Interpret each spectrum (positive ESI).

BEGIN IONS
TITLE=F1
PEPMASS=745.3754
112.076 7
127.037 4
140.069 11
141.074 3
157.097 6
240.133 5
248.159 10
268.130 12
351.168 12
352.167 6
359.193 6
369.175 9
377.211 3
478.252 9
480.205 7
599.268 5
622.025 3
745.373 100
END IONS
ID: Fragments with one fitting formula: 112.076 C6H10NO+. No confident formula. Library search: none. Observed at 0.7 min.

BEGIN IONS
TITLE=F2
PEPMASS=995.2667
207.065 100 C11H11O4+
208.068 13
303.050 46 C15H11O7+
304.054 8
351.107 28 C17H19O8+
352.112 5
369.118 66 C17H21O9+
370.122 13
465.102 23 C21H21O12+
466.106 6
END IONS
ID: Tentatively COc1cc(C=CC(=O)OCC2OC(OC3C(Oc4c(-c5ccc(O)c(O)c5)oc5cc(OC6OC(CO)C(O)C(O)C6O)cc(O)c5c4=O)OC(CO)C(O)C3O)C(O)C(O)C2O)cc(OC)c1O or a related isomer (C44H50O26, [M+H]+). Confidence 0.53. Observed at 3.2 min.
Candidates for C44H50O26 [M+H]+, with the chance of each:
COc1cc(C=CC(=O)OC2C(OC3C(Oc4c(-c5ccc(O)c(O)c5)oc5cc(OC6OC(CO)C(O)C(O)C6O)cc(O)c5c4=O)OC(CO)C(O)C3O)OC(CO)C(O)C2O)cc(OC)c1O (0.13)
COc1cc(C=CC(=O)OCC2OC(OC3C(Oc4c(-c5ccc(O)c(O)c5)oc5cc(OC6OC(CO)C(O)C(O)C6O)cc(O)c5c4=O)OC(CO)C(O)C3O)C(O)C(O)C2O)cc(OC)c1O (0.07)
COc1cc(C=CC(=O)OC2C(OCC3OC(Oc4cc(O)c5c(=O)c(OC6OC(CO)C(O)C(O)C6O)c(-c6ccc(O)c(O)c6)oc5c4)C(O)C(O)C3O)OC(CO)C(O)C2O)cc(OC)c1O (0.06)
COc1cc(C=CC(=O)OCC2OC(OC3C(Oc4c(-c5ccc(O)c(O)c5)oc5cc(O)cc(O)c5c4=O)OC(CO)C(O)C3O)C(OC3OC(CO)C(O)C(O)C3O)C(O)C2O)cc(OC)c1O (in silico) (0.03)
other (0.71)

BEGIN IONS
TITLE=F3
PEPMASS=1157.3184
207.065 85 C11H11O4+
208.068 10
303.050 89 C15H11O7+
304.053 14
351.107 33 C17H19O8+
352.110 6
369.118 100 C17H21O9+
370.122 19
465.104 7 C21H21O12+
END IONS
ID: Ion formula probably C50H61O31+. Confidence 0.76. Observed at 3.2 min.
Candidates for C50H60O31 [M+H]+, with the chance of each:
COc1cc(C=CC(=O)OC2C(OC3C(Oc4c(-c5ccc(O)c(O)c5)oc5cc(OC6OC(CO)C(OC7OC(CO)C(O)C(O)C7O)C(O)C6O)cc(O)c5c4=O)OC(CO)C(O)C3O)OC(CO)C(O)C2O)cc(OC)c1O (0.10)
other (0.90)

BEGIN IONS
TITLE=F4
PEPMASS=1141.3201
207.065 93 C11H11O4+
208.068 12
287.055 76 C15H11O6+
288.059 12
351.108 34 C17H19O8+
352.110 7
369.118 100 C17H21O9+
370.122 19
449.107 7 C21H21O11+
END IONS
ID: Tentatively COc1cc(C=CC(=O)OC2C(OC3C(Oc4c(-c5ccc(O)cc5)oc5cc(OC6OC(CO)C(OC7OC(CO)C(O)C(O)C7O)C(O)C6O)cc(O)c5c4=O)OC(CO)C(O)C3O)OC(CO)C(O)C2O)cc(OC)c1O or a related isomer (C50H60O30, [M+H]+). Confidence 0.50. Observed at 3.3 min.

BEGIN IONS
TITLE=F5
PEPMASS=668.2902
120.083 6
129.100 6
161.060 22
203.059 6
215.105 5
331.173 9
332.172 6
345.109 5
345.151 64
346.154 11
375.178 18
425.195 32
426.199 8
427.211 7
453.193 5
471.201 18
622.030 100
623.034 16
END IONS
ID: Ion formula C32H46NO14+; adduct and structure open. Another ion of the same compound would help confirm this. Observed at 3.8 min.

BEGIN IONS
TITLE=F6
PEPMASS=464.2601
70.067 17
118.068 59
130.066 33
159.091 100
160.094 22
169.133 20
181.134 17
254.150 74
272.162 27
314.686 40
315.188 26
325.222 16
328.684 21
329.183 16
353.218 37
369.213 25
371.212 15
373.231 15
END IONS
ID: Fragments with one fitting formula: 159.091 C10H11N2+, 130.066 C9H8N+. Commonly read as 159.091 (tryptophan immonium), 130.066 (indole methylene), though other structures fit. No confident formula. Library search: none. Observed at 4.0 min.

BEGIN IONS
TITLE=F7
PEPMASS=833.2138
127.039 5 C6H7O3+
145.028 6 C9H5O2+
177.054 100 C10H9O3+
178.057 10
321.098 13 C16H17O7+
333.061 46 C16H13O8+
334.064 11
339.109 29 C16H19O8+
340.112 6
END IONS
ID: Tentatively COc1cc(C=CC(=O)OC2C(OCC3OC(Oc4c(-c5ccc(O)c(O)c5)oc5cc(O)c(OC)c(O)c5c4=O)C(O)C(O)C3O)OC(CO)C(O)C2O)ccc1O or a related isomer (C38H40O21, [M+H]+). Confidence 0.53. Observed at 4.0 min.
Candidates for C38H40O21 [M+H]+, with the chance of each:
COc1cc(C=CC(=O)OC2C(OCC3OC(Oc4c(-c5ccc(O)c(O)c5)oc5cc(O)c(OC)c(O)c5c4=O)C(O)C(O)C3O)OC(CO)C(O)C2O)ccc1O (0.15)
COc1cc(C=CC(=O)OC2C(OC3C(Oc4c(-c5ccc(O)c(O)c5)oc5cc(O)c(OC)c(O)c5c4=O)OC(CO)C(O)C3O)OC(CO)C(O)C2O)ccc1O (in silico) (0.04)
other (0.81)

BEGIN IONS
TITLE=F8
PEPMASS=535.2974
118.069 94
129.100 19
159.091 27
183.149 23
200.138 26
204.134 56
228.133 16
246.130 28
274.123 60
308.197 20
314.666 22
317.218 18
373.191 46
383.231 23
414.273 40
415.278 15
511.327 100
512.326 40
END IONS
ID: Fragments with one fitting formula: 159.091 C10H11N2+. Commonly read as 159.091 (tryptophan immonium), though other structures fit. No confident formula. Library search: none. Observed at 4.1 min.

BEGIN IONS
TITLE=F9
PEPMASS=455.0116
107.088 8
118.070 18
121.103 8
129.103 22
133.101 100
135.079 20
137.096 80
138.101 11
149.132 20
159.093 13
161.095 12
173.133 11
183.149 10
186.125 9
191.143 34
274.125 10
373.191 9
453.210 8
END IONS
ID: Fragments with one fitting formula: 173.133 C13H17+, 149.132 C11H17+, 137.096 C9H13O+, 133.101 C10H13+, 129.103 C6H13N2O+. No confident formula. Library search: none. Observed at 4.2 min.

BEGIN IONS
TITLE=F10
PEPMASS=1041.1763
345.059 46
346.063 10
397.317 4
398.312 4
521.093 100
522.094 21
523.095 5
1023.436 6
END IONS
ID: Ion formula C46H41O28+; adduct and structure open. Some main peaks are unassigned, so the spectrum may be mixed. Observed at 4.6 min.

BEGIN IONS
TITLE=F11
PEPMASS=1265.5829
111.044 7 C6H7O2+
129.055 8 C6H9O3+
147.066 14 C6H11O4+
239.091 6 C12H15O5+
279.107 10 C11H19O8+
293.123 8 C12H21O8+
393.314 5 C28H41O+
411.326 6 C28H43O2+
421.310 6 C29H41O2+
439.322 20 C29H43O3+
440.326 5
457.332 100 C29H45O4+
458.335 31
459.335 6
485.326 6 C30H45O5+
503.338 7 C30H47O6+
567.369 8
568.370 5
END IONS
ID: Tentatively CC1OC(OC(=O)C23CCC(C)(C)CC2C2=CCC4C5(C)CC(O)C(OC6OC(C(=O)O)C(O)C(OC7OCC(O)C(O)C7O)C6O)C(C)(C(=O)O)C5CCC4(C)C2(C)CC3)C(OC2OC(C)C(OC3OC(CO)C(O)C(O)C3O)C(O)C2O)C(O)C1O or a related isomer (C59H92O29, [M+H]+). Confidence 0.52. Observed at 5.0 min.

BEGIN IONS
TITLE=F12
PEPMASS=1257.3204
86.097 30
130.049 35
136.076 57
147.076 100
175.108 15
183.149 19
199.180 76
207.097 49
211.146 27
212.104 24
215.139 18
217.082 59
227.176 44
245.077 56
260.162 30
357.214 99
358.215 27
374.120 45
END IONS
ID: Fragments with one fitting formula: 147.076 C5H11N2O3+. No confident formula. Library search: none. Observed at 5.2 min.

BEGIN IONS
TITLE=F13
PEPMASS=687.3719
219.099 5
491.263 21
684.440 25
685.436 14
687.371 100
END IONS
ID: Ion formula probably C36H56NaO11+. Observed at 7.6 min.

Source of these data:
Source given for the study: food metagenome
Acquired on: maXis
Study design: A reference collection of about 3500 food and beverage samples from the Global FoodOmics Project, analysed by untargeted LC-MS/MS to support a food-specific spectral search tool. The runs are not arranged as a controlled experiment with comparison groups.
Material: food and beverage
Extract: ethanol
Method: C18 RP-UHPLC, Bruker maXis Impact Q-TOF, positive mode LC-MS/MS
Study: Global Foodomics dataset 3500
Keywords: food
Accession: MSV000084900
